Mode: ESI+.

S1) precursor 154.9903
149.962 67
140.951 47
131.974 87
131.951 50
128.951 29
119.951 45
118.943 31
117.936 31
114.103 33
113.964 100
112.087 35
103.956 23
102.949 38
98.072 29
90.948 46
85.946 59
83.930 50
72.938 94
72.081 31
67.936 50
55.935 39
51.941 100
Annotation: Reads as inorganic or metal-containing ion. It comes off at 866 s.

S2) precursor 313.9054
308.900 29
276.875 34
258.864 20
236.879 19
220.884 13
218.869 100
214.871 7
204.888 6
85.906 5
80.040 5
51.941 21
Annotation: Reads as inorganic or metal-containing ion. It comes off at 869 s.

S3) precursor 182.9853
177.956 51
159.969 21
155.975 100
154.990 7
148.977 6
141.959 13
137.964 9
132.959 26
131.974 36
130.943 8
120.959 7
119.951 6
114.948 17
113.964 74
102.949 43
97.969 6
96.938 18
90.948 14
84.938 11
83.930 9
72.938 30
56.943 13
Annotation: Reads as inorganic or metal-containing ion. It comes off at 872 s.

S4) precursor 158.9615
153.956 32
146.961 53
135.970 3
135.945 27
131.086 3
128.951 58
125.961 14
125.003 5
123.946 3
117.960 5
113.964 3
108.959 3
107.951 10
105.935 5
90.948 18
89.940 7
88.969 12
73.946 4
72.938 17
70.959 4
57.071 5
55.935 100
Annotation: Reads as inorganic or metal-containing ion. It comes off at 876 s.

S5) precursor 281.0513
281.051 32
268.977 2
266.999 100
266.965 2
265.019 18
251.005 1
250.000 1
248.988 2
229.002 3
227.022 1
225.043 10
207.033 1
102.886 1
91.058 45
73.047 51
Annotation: Reads as siloxane background ion. It comes off at 877 s.

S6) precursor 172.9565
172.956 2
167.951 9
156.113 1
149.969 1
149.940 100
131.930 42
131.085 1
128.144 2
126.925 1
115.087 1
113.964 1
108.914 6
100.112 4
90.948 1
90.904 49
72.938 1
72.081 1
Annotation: Reads as inorganic or metal-containing ion. It comes off at 878 s.

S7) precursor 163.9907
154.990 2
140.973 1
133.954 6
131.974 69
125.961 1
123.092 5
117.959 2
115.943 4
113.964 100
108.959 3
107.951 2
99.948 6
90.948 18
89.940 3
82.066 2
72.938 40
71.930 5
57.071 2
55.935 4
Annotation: Reads as inorganic or metal-containing ion. It comes off at 878 s.

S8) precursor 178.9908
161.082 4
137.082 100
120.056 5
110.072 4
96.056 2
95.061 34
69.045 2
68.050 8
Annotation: Reads as inorganic or metal-containing ion. A better scan would help confirm this. It comes off at 887 s.

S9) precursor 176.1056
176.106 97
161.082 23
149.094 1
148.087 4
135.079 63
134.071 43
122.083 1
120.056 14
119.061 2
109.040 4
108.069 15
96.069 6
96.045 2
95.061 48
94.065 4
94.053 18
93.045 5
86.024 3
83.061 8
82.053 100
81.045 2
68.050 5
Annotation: Low-mass fragments fit 161.082 C8H9N4+, 134.071 C7H8N3+, 120.056 C6H6N3+. It comes off at 887 s.

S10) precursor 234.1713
234.171 30 C12H20N5+ precursor
227.023 17
221.832 6
211.027 6
193.145 5 C10H17N4+ (loss of C2H3N)
179.092 5
178.109 43 C8H12N5+ (loss of C4H8)
161.082 100 C8H9N4+ (loss of C4H11N)
137.082 100 C6H9N4+ (loss of C6H11N)
120.056 7 C6H6N3+ (loss of C6H14N2)
110.071 3
103.877 2
98.097 8 C6H12N+ (loss of C6H8N4)
96.056 6 C4H6N3+ (loss of C8H14N2)
95.061 22 C5H7N2+ (loss of C7H13N3)
69.045 3
68.050 7 C4H6N+ (loss of C8H14N4)
57.071 43 C4H9+ (loss of C8H11N5)
Annotation: C12H20N5+; most likely C12H19N5 as [M+H]+. No structure assigned. It comes off at 889 s.

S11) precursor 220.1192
220.120 20 C10H14N5O+ precursor
205.159 25
202.109 16 C10H12N5+ (loss of H2O)
197.103 9
179.093 100 C8H11N4O+ (loss of C2H3N)
178.108 24
161.082 47 C8H9N4+ (loss of C2H5NO)
137.082 56 C6H9N4+ (loss of C4H5NO)
105.998 3
61.939 3
Annotation: Tentative composition C10H14N5O+. It comes off at 889 s.

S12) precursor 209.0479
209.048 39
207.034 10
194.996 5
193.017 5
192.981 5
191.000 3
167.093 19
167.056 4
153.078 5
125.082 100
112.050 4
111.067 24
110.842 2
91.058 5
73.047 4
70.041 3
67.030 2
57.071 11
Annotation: Low-mass fragments fit 111.067 C4H7N4+. It comes off at 901 s.

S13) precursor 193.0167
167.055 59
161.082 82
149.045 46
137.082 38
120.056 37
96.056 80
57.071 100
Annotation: Reads as siloxane background ion. A better scan would help confirm this. It comes off at 902 s.

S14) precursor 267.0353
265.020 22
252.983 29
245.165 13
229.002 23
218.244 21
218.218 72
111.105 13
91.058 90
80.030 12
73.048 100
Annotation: Reads as iron adduct ion (FeC8H19O4S+). A better scan would help confirm this. It comes off at 907 s.

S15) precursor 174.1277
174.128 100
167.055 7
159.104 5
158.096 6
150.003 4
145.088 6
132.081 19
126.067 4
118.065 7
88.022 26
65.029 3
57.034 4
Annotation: The ion is C12H16N+. A better scan would help confirm this. It comes off at 907 s.

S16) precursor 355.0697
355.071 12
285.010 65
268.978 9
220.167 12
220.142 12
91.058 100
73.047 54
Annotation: Reads as siloxane background ion. It comes off at 908 s.

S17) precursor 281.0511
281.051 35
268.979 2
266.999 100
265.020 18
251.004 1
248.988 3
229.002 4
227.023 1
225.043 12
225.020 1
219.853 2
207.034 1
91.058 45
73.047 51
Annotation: Reads as siloxane background ion. It comes off at 920 s.

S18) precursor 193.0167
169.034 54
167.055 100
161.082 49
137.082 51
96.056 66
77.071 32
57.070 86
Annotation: Reads as magnesium adduct ion (MgC8H9O2S+). A better scan would help confirm this. It comes off at 923 s.

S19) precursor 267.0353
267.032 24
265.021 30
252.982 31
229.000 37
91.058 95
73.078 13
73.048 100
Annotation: Reads as iron adduct ion (FeC8H19O4S+). A better scan would help confirm this. It comes off at 928 s.

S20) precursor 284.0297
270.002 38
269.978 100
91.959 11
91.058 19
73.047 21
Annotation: Reads as inorganic or metal-containing ion. A better scan would help confirm this. It comes off at 930 s.

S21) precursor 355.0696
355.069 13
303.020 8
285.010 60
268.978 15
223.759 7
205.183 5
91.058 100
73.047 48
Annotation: Reads as siloxane background ion. It comes off at 930 s.

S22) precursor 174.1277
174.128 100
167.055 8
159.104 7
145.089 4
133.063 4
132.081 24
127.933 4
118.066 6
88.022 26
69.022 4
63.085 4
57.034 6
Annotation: The ion is C12H16N+. A better scan would help confirm this. It comes off at 930 s.

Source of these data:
Source given for the study: environmental samples
Acquired on: Q Exactive
Sample metadata: method: LC-MS/MS positive mode, Q Exactive; setting: CTD cast seawater; material: seawater dissolved organic matter (PPL extract)
Dataset: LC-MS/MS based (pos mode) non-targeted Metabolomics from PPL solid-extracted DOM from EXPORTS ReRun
Tags: dom, EXPORTS, Marine Metabolomics
